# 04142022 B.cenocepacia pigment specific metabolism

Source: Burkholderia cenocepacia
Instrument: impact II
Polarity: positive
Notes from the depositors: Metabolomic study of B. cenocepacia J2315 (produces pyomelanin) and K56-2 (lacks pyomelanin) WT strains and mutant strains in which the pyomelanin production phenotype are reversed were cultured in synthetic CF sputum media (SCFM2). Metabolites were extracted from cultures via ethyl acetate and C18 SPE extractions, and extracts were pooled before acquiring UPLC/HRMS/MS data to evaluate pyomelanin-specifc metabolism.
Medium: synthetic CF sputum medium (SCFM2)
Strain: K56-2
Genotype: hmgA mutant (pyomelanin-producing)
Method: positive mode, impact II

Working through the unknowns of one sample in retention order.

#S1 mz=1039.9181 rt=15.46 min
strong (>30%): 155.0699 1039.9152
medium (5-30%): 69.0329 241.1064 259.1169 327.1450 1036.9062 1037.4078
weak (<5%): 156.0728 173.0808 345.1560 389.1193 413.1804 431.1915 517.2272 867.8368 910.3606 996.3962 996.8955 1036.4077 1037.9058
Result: Small ions: 173.0808 C8H13O4+, 155.0699 C8H11O3+.

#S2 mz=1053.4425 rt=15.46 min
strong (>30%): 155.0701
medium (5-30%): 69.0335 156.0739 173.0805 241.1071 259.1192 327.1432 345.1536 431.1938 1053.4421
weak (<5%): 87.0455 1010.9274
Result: Small ions: 173.0805 C8H13O4+, 155.0701 C8H11O3+, 69.0335 C4H5O+.

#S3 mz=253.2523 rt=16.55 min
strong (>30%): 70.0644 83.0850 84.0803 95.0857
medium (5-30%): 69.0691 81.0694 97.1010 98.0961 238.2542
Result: Small ions: 97.1010 C7H13+, 95.0857 C7H11+, 83.0850 C6H11+, 81.0694 C6H9+.

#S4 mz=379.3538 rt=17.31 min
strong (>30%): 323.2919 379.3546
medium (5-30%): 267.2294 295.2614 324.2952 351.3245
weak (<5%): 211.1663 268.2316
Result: C21H43N6+; most likely C21H42N6 as [M+H]+. No structure assigned. Confidence 0.86.
Possible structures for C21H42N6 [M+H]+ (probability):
  CCCCN(CC)c1nc(N(CC)CC)nc(N(CCCC)CCCC)n1 (in silico) (17%)
  CCCCN(CCCC)c1nc(N(CC)CC)nc(N(CCC)CCC)n1 (7%)
  none of these (76%)
Peak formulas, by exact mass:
  m/z 379.3546 C21H43N6+ precursor
  m/z 323.2919 C17H35N6+ (C4H8 lost)
  m/z 267.2294 C13H27N6+
  m/z 211.1663 C9H19N6+

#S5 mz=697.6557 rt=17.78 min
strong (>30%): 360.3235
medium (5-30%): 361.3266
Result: Tentatively the lipid FA 22:1 amide (C22H43NO, [2M+Na]+). This ion alone may not settle the call. Confidence 0.73.
Peak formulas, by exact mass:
  m/z 360.3235 C22H43NNaO+

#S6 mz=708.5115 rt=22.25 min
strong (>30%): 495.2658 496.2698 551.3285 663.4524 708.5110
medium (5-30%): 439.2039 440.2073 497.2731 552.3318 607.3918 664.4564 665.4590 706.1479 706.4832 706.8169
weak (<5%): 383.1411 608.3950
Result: Ranked ion formulas (unconfirmed): C44H71NO4P+ (49% of fragment height). Precursor loses C2H7N to 663.4524.
